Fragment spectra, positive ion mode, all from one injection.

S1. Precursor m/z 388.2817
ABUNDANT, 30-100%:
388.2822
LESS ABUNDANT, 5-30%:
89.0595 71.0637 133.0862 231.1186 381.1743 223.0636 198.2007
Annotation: Reads as siloxane background ion. This scan alone may not settle the call. Confidence 0.93. Eluted at 7.0 min.

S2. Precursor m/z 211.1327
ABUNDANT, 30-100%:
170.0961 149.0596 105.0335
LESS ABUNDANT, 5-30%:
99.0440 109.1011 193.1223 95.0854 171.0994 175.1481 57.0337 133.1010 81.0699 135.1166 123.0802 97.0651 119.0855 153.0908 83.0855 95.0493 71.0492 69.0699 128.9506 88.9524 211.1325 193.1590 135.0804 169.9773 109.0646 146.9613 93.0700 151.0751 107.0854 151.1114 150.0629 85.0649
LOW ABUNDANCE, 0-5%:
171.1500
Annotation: Precursor loses H2O to 193.1223. Likely formula C12H18O3 ([M+H]+, ion C12H19O3+). Confidence 0.89. Eluted at 6.9 min.

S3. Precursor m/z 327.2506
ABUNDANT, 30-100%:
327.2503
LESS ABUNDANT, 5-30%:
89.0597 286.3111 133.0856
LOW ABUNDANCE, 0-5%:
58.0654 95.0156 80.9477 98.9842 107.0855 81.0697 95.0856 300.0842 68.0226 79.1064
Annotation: Ion formula probably C17H36NaO4+. Confidence 0.61. Eluted at 6.9 min.

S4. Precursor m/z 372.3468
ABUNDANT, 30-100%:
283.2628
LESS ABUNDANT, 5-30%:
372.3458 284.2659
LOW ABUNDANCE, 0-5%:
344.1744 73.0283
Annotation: Likely 2-hexadecanoyloxyethyl-(2-hydroxyethyl)-dimethylazanium, CCCCCCCCCCCCCCCC(=O)OCC[N+](C)(C)CCO or a close isomer (C22H46NO3, [M]+). Confidence 0.82. Eluted at 6.9 min.
Ranked candidates for C22H46NO3 [M]+: 2-hexadecanoyloxyethyl-(2-hydroxyethyl)-dimethylazanium, CCCCCCCCCCCCCCCC(=O)OCC[N+](C)(C)CCO 0.82 | something else 0.18

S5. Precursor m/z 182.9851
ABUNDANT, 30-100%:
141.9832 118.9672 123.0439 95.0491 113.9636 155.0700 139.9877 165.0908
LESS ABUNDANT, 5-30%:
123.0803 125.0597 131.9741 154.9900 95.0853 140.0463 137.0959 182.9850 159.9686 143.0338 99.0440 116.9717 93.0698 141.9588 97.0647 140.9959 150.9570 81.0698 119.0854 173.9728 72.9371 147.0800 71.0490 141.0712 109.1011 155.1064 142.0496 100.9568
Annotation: Reads as inorganic or metal-containing ion. This scan alone may not settle the call. Confidence 0.78. Eluted at 7.0 min.

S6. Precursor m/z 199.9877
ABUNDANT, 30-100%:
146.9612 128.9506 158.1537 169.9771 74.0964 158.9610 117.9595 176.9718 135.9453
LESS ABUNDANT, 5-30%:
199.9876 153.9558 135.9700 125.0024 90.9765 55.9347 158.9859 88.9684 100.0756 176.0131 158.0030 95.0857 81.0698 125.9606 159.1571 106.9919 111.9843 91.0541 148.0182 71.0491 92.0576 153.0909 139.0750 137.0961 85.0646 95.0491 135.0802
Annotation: Probably not a sample metabolite as such: iron adduct ion, FeC5H8N2O3+. Confidence 0.93. Eluted at 6.9 min.

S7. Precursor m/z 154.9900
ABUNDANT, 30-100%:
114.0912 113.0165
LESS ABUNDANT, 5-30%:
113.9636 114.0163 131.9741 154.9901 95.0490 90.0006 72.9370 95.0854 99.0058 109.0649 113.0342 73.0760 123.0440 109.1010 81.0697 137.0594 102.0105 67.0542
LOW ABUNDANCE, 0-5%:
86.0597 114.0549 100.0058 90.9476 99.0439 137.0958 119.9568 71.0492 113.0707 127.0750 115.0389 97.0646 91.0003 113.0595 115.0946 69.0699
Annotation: Reads as inorganic or metal-containing ion. This scan alone may not settle the call. Confidence 0.78. Eluted at 7.0 min.

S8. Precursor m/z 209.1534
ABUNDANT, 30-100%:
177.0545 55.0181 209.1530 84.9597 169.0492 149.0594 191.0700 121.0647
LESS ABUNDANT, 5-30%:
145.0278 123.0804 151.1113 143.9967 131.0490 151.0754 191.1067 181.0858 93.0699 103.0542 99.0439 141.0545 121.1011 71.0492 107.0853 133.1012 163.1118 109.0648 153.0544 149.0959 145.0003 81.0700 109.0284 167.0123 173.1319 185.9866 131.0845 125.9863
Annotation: Precursor loses C2H6O to 163.1118. Likely formula C13H20O2 ([M+H]+, ion C13H21O2+). Eluted at 7.0 min.

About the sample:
Acquired on: Q Exactive
Preparation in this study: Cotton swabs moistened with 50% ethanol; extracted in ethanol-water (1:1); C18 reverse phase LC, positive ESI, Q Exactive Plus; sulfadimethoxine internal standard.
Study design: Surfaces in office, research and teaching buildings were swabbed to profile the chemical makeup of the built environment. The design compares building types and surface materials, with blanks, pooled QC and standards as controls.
Method: C18 positive ESI Q Exactive Plus
Run type: standard
Study: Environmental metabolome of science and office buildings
Tags: built environment
